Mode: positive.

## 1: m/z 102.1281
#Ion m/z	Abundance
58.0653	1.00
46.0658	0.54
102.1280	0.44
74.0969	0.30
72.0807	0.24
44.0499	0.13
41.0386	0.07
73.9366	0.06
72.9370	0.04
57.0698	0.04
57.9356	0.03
[M+H]+ of C6H15N, probably Triethylamine, CCN(CC)CC. Confidence 0.80.
Fragment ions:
  m/z 102.1280 C6H16N+ (precursor)
  m/z 74.0969 C4H12N+ loss of C2H4
  m/z 72.0807 C4H10N+ loss of C2H6
  m/z 58.0653 C3H8N+ loss of C3H8
  m/z 57.0698 C4H9+ loss of C2H7N
  m/z 46.0658 C2H8N+ loss of C4H8
  m/z 44.0499 C2H6N+ loss of C4H10
  m/z 41.0386 C3H5+ loss of C3H11N
Possible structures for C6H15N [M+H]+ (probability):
  Triethylamine, CCN(CC)CC, p=80%
  none of these, p=20%

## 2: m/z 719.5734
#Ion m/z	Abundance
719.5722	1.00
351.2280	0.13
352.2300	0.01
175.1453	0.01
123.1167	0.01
Likely the lipid CE 22:6 (C49H76O2, [M+Na]+). Confidence 0.78.
Fragment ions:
  m/z 719.5722 C49H76NaO2+ (precursor)
  m/z 351.2280 C22H32NaO2+
  m/z 123.1167 C9H15+

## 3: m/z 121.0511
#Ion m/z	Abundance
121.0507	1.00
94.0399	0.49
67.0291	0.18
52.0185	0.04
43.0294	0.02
[M+H]+ of C5H4N4, probably Purine, c1ncc2nc[nH]c2n1. Confidence 0.86.
Fragment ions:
  m/z 121.0507 C5H5N4+ (precursor)
  m/z 94.0399 C4H4N3+ loss of HCN
  m/z 67.0291 C3H3N2+ loss of C2H2N2
  m/z 52.0185 C3H2N+ loss of C2H3N3
Possible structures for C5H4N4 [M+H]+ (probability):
  Purine, c1ncc2nc[nH]c2n1, p=86%
  none of these, p=14%

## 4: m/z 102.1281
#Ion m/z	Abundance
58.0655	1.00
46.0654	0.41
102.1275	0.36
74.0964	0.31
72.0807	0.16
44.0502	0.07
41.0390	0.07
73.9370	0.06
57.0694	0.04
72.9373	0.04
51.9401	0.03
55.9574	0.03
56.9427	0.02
[M+H]+ of C6H15N, probably Triethylamine, CCN(CC)CC. Confidence 0.80.
Fragment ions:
  m/z 102.1275 C6H16N+ (precursor)
  m/z 74.0964 C4H12N+ loss of C2H4
  m/z 72.0807 C4H10N+ loss of C2H6
  m/z 58.0655 C3H8N+ loss of C3H8
  m/z 57.0694 C4H9+ loss of C2H7N
  m/z 46.0654 C2H8N+ loss of C4H8
  m/z 44.0502 C2H6N+ loss of C4H10
  m/z 41.0390 C3H5+ loss of C3H11N
Possible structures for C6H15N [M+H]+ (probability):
  Triethylamine, CCN(CC)CC, p=80%
  none of these, p=20%

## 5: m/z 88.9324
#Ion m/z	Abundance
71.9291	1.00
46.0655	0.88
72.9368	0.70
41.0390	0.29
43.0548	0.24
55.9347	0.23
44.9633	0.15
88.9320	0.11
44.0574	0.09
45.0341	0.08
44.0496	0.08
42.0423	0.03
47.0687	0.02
Probably not a sample metabolite as such: iron adduct ion, FeHO2+. Confidence 0.97.

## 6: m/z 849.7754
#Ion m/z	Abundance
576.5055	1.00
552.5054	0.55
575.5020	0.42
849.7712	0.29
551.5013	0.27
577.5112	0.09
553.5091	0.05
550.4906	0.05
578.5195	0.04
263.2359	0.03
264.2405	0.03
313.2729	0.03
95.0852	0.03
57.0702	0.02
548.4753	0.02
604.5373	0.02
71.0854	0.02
Ion formula C53H102NO6+; adduct and structure open. What was isolated is the M+1 isotope of that ion.

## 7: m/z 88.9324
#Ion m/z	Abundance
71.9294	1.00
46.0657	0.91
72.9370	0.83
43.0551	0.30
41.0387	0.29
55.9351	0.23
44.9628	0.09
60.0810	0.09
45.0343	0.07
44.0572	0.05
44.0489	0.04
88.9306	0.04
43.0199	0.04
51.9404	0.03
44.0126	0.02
Probably not a sample metabolite as such: iron adduct ion, FeHO2+. Confidence 0.97.

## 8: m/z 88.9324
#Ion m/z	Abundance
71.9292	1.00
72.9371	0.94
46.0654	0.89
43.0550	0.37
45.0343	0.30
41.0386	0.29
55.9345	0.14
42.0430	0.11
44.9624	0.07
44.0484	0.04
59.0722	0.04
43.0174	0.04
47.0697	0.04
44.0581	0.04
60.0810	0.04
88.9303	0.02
Probably not a sample metabolite as such: iron adduct ion, FeHO2+. Confidence 0.97.

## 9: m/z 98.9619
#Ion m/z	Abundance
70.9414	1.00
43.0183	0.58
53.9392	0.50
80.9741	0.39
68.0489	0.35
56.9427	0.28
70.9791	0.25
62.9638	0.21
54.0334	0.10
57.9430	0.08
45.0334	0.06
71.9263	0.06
Likely inorganic or metal-containing ion. Confidence 0.80.

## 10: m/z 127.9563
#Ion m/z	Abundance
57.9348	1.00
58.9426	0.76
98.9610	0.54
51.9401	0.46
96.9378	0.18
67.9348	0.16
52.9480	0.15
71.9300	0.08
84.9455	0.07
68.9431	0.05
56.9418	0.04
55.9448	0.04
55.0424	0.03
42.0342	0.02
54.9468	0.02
Likely inorganic or metal-containing ion. Confidence 0.80.

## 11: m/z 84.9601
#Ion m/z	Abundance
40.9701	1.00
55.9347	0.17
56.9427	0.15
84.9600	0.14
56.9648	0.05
Likely inorganic or metal-containing ion. Confidence 0.80.

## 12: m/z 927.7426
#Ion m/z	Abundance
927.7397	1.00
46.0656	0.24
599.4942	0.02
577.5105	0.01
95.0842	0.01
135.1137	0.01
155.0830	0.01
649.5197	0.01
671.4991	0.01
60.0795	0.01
Best ion formula, uncertain: C59H100NaO6+. The call may need more than this one scan.

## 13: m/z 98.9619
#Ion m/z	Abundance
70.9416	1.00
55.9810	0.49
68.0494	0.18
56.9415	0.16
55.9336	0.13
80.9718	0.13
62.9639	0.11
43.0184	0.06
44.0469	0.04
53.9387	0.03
Likely inorganic or metal-containing ion. Confidence 0.80.

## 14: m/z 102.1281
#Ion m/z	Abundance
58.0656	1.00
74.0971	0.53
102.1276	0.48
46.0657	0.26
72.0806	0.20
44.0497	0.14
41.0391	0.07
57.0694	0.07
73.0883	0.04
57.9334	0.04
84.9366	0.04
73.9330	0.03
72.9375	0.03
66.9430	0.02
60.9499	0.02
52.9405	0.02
[M+H]+ of C6H15N, probably Triethylamine, CCN(CC)CC. Confidence 0.80.
Fragment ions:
  m/z 102.1276 C6H16N+ (precursor)
  m/z 74.0971 C4H12N+ loss of C2H4
  m/z 72.0806 C4H10N+ loss of C2H6
  m/z 58.0656 C3H8N+ loss of C3H8
  m/z 57.0694 C4H9+ loss of C2H7N
  m/z 46.0657 C2H8N+ loss of C4H8
  m/z 44.0497 C2H6N+ loss of C4H10
  m/z 41.0391 C3H5+ loss of C3H11N
Possible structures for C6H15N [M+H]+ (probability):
  Triethylamine, CCN(CC)CC, p=80%
  none of these, p=20%

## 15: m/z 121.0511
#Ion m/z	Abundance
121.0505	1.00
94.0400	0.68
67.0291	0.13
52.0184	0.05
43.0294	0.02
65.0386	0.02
[M+H]+ of C5H4N4, probably Purine, c1ncc2nc[nH]c2n1. Confidence 0.86.
Fragment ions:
  m/z 121.0505 C5H5N4+ (precursor)
  m/z 94.0400 C4H4N3+ loss of HCN
  m/z 67.0291 C3H3N2+ loss of C2H2N2
  m/z 52.0184 C3H2N+ loss of C2H3N3
Possible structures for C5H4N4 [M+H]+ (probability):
  Purine, c1ncc2nc[nH]c2n1, p=86%
  none of these, p=14%

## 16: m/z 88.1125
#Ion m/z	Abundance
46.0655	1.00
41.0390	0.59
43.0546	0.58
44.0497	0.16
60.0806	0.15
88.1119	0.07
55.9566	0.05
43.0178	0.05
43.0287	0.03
C5H14N+; most likely C5H13N as [M+H]+. No structure assigned. Confidence 0.89.
Fragment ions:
  m/z 88.1119 C5H14N+ (precursor)
  m/z 60.0806 C3H10N+ loss of C2H4
  m/z 46.0655 C2H8N+ loss of C3H6
  m/z 44.0497 C2H6N+ loss of C3H8
  m/z 43.0546 C3H7+ loss of C2H7N
  m/z 41.0390 C3H5+ loss of C2H9N
Possible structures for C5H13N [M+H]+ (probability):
  N-ethylpropan-1-amine, CCCNCC, p=16%
  N,N-dimethylpropan-1-amine, CCCN(C)C, p=8%
  N-ethylpropan-2-amine, CCNC(C)C, p=4%
  methanidyl-methyl-propan-2-ylazanium, [CH2-][NH+](C)C(C)C, p=3%
  none of these, p=69%

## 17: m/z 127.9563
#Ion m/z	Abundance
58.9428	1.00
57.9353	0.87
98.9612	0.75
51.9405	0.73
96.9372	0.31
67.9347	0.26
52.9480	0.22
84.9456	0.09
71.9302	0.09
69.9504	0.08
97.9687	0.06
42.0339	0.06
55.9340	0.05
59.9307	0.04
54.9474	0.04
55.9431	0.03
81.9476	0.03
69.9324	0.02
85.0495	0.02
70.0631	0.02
Likely inorganic or metal-containing ion. Confidence 0.80.

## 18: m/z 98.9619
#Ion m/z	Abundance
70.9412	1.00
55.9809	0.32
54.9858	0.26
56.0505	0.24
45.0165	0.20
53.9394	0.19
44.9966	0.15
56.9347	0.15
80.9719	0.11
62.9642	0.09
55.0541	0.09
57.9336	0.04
Likely inorganic or metal-containing ion. Confidence 0.80.

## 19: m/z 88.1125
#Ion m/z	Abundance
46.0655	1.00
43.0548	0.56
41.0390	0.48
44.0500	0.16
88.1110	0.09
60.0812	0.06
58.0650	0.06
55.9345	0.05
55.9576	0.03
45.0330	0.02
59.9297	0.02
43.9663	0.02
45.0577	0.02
C5H14N+; most likely C5H13N as [M+H]+. No structure assigned. Confidence 0.89.
Fragment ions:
  m/z 88.1110 C5H14N+ (precursor)
  m/z 60.0812 C3H10N+ loss of C2H4
  m/z 58.0650 C3H8N+ loss of C2H6
  m/z 46.0655 C2H8N+ loss of C3H6
  m/z 44.0500 C2H6N+ loss of C3H8
  m/z 43.0548 C3H7+ loss of C2H7N
  m/z 41.0390 C3H5+ loss of C2H9N
Possible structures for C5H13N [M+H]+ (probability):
  N-ethylpropan-1-amine, CCCNCC, p=16%
  N,N-dimethylpropan-1-amine, CCCN(C)C, p=8%
  N-ethylpropan-2-amine, CCNC(C)C, p=4%
  methanidyl-methyl-propan-2-ylazanium, [CH2-][NH+](C)C(C)C, p=3%
  none of these, p=69%

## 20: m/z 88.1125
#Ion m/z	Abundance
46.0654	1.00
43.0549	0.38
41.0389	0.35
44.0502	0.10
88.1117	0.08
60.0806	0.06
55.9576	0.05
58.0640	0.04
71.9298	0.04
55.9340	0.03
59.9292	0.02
C5H14N+; most likely C5H13N as [M+H]+. No structure assigned. Confidence 0.89.
Fragment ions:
  m/z 88.1117 C5H14N+ (precursor)
  m/z 60.0806 C3H10N+ loss of C2H4
  m/z 46.0654 C2H8N+ loss of C3H6
  m/z 44.0502 C2H6N+ loss of C3H8
  m/z 43.0549 C3H7+ loss of C2H7N
  m/z 41.0389 C3H5+ loss of C2H9N
Possible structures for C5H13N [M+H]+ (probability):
  N-ethylpropan-1-amine, CCCNCC, p=16%
  N,N-dimethylpropan-1-amine, CCCN(C)C, p=8%
  N-ethylpropan-2-amine, CCNC(C)C, p=4%
  methanidyl-methyl-propan-2-ylazanium, [CH2-][NH+](C)C(C)C, p=3%
  none of these, p=69%

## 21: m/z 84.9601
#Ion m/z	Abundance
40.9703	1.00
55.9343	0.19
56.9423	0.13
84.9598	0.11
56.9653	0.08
Likely inorganic or metal-containing ion. Confidence 0.80.

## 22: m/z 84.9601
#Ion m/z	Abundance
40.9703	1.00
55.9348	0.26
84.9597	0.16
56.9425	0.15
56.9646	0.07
Likely inorganic or metal-containing ion. Confidence 0.80.

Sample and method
Organism: Homo sapiens
Acquired on: 6545 Q-TOF LC/MS
This injection: dose: 20 uL injection
Dataset: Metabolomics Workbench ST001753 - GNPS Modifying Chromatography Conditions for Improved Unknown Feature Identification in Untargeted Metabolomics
